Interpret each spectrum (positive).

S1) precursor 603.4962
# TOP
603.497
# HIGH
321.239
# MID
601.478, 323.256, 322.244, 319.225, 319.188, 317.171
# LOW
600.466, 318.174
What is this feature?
Tentatively 12-[(Z,12R)-12-hydroxyoctadec-9-enoyl]oxyoctadecanoic acid, CCCCCCC(O)CC=CCCCCCCCC(=O)OC(CCCCCC)CCCCCCCCCCC(=O)O or a related isomer (C36H68O5, [M+Na]+). Another ion of the same compound would help confirm this. RT 10.2 min.
Peak assignments: 603.497 C36H68NaO5+ precursor | 321.239 C18H34NaO3+ | 319.188 C17H28NaO4+

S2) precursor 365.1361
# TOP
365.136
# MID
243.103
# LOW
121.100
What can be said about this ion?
Ion formula probably C20H22NaO5+. A better scan would help confirm this. RT 10.3 min.
Peak assignments: 365.136 C20H22NaO5+ precursor | 243.103 C15H15O3+ (C5H7NaO2 lost)

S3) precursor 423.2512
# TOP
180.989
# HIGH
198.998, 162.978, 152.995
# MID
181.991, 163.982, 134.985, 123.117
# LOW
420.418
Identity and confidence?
C20H40O7P+; most likely C20H39O7P as [M+H]+. No structure assigned. A better scan would help confirm this. RT 10.3 min.
Candidates for C20H39O7P [M+H]+, with the chance of each: dibutyl 2-dibutoxyphosphorylbutanedioate, CCCCOC(=O)CC(C(=O)OCCCC)P(=O)(OCCCC)OCCCC, p=30% | (1,4-dioctoxy-1,4-dioxobutan-2-yl)phosphonic acid, CCCCCCCCOC(=O)CC(C(=O)OCCCCCCCC)P(=O)(O)O, p=11% | something else, p=59%
Peak assignments: 180.989 C4H6O6P+ | 162.978 C4H4O5P+ | 152.995 C3H6O5P+ | 134.985 C3H4O4P+ | 123.117 C9H15+

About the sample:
Organism: Homo sapiens
Instrument: maXis
Preparation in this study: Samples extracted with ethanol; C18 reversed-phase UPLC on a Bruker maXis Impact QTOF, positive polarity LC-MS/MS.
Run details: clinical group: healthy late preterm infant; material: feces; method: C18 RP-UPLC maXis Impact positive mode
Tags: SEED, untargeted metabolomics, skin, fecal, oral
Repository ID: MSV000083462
